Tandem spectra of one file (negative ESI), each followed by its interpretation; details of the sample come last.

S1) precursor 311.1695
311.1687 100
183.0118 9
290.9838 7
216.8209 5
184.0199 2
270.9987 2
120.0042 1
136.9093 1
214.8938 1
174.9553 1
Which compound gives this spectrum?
Composition C17H27O3S-; not identified further. This scan alone may not settle the call. tR 4.2 min.

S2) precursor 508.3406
283.2643 100 C18H35O2-
215.2343 28
215.2602 22
128.0917 7
324.1543 6
375.2414 6
78.9364 6
95.9394 6
Which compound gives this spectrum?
Best ion formula, uncertain: C25H51NO7P-. tR 4.3 min.
Structure candidates for C25H52NO7P [M-H]-, most likely first: 0.11 CCCCCCCCCCCCCCCCCC(=O)OCC(O)COP(=O)(O)OCCN(C)C; 0.89 something else

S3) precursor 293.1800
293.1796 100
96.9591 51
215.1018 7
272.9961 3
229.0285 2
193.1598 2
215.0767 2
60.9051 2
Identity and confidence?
Likely formula C14H30O4S ([M-H]-, ion C14H29O4S-). tR 4.3 min.

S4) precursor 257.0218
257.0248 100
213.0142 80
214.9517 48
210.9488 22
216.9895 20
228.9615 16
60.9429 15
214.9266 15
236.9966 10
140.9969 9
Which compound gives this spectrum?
Probably not a sample metabolite as such: nickel adduct ion, NiC6H16N2O3Cl-. tR 4.2 min.

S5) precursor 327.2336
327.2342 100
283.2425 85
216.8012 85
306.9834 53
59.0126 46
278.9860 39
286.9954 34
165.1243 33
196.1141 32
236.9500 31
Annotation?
Composition C22H31O2-; not identified further. This scan alone may not settle the call. tR 4.2 min.

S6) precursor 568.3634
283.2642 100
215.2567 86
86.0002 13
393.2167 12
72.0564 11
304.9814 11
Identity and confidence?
Tentatively the lipid LPC 18:0 (C26H54NO7P, [M+HCOO]-). tR 4.3 min.

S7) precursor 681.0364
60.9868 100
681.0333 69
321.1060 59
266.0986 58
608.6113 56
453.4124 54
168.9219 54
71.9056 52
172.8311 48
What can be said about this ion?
Reads as inorganic or metal-containing ion. tR 4.3 min.

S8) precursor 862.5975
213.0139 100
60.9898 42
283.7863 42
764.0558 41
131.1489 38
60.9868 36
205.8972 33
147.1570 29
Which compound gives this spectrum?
Best ion formula, uncertain: C49H85NO9P-. The spectrum may be mixed. tR 4.3 min.

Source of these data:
Source: Mus musculus
Instrument: Thermo Q Exactive HF-X Orbitrap
Study design: Mice carrying the p53 K316P mutation, which shifts p53 toward the cytoplasm, show higher liver lipid levels. Liver lipidomics compared four wild type and four K316P mutant mice to probe the mechanism.
Sample metadata: extract: water/methanol/MTBE liquid-liquid partition; strain: C57BL/6J; genotype: wild type; method: reversed phase C18 lipidomics, positive/negative switching; material: liver
Data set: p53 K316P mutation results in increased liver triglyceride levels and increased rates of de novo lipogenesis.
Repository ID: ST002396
